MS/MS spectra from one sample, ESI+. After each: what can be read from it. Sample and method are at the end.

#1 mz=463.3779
139.0752(100) C8H11O2+|463.3778(39) C29H51O4+ precursor
57.0707(34) C4H9+|445.3661(29)
69.0706(26) C5H9+|71.0862(22) C5H11+
127.0752(20) C7H11O2+|81.0704(18) C6H9+
83.0861(15) C6H11+|125.0599(13) C7H9O2+
95.0860(12) C7H11+|123.0807(12) C8H11O+
109.0648(12) C7H9O+|55.0550(11) C4H7+
177.0908(11) C11H13O2+|109.1012(10) C8H13+
97.1013(9) C7H13+|93.0702(9) C7H9+
347.3305(9) C24H43O+|85.1017(8) C6H13+
79.0547(7) C6H7+|151.0752(7) C9H11O2+
417.3720(7) C28H49O2+ (CH2O2 lost)|105.0702(6) C8H9+
149.0593(6) C9H9O2+|67.0549(4)
119.0855(4)|319.2996(3)
Result: C29H51O4+; most likely C29H50O4 as [M+H]+. No structure assigned. Confidence 0.79. CE 27.5.
Possible structures for C29H50O4 [M+H]+ (probability): CC1=C(CCC(C)(O)CCCC(C)CCCC(C)CCCC(C)C)C(=O)C2(C)OC2(C)C1=O (8%); CC1=C2CCC(C)(CCCC(C)CCCC(C)CCCC(C)C)OC23OC3(C)C(C)(O)C1=O (6%); CC1=C(C)C(=O)C2(CCC(C)(O)CCCC(C)CCCC(C)CCCC(C)C)OC2(C)C1=O (5%); Alpha-Tocospiro A, CC(=O)C1(O)C(C)=C(C)C(=O)C12CCC(C)(CCCC(C)CCCC(C)CCCC(C)C)O2 (4%); none of these (77%)

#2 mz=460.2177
263.1274(100) C15H19O4+|245.1169(83) C15H17O3+
117.0700(62) C9H9+|85.0289(48) C4H5O2+
227.1063(36) C15H15O2+|71.0498(36) C4H7O+
121.0649(32) C8H9O+|135.0804(31) C9H11O+
159.1166(28) C12H15+|199.1115(27) C14H15O+
217.1220(23) C14H17O2+|105.0702(22) C8H9+
233.1167(22) C14H17O3+|251.1275(22) C14H19O4+
151.1116(21) C10H15O+|113.0235(20) C5H5O3+
203.1064(18) C13H15O2+|161.0596(18) C10H9O2+
189.1273(17) C13H17O+|171.1169(17) C13H15+
93.0702(16) C7H9+|175.1113(16) C12H15O+
175.0757(16) C11H11O2+|97.0651(15) C6H9O+
119.0855(15) C9H11+|83.0498(14) C5H7O+
156.0934(14) C12H12+•|107.0858(14) C8H11+
131.0858(14) C10H11+|91.0546(13) C7H7+
159.0808(13) C11H11O+|187.1115(13) C13H15O+
133.0647(12) C9H9O+|205.1220(12) C13H17O2+
149.0952(11) C10H13O+|95.0494(11) C6H7O+
Result: C21H34NO10+; most likely C21H30O10 as [M+NH4]+. No structure assigned. Confidence 0.75. CE 27.5.

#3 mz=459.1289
208.0284(100)|182.0492(97)
327.0862(36)|165.0227(14)
134.0459(14)|86.0968(10) C5H12N+
Result: [M+H]+ of C16H22N6O8S, probably CSc1nc(NC(=O)NC(C(=O)O)C(C)O)c2ncn(C3OC(CO)C(O)C3O)c2n1. Likely class: Purine nucleosides. Confidence 0.73. CE 27.5.
Possible structures for C16H22N6O8S [M+H]+ (probability): CSc1nc(NC(=O)NC(C(=O)O)C(C)O)c2ncn(C3OC(CO)C(O)C3O)c2n1 (73%); none of these (27%)

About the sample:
Species named by the depositors: Cycas revoluta
MS platform: Q Exactive
Title: Reference metabolome of Cycas revoluta, several tissues, redundant spectra removed
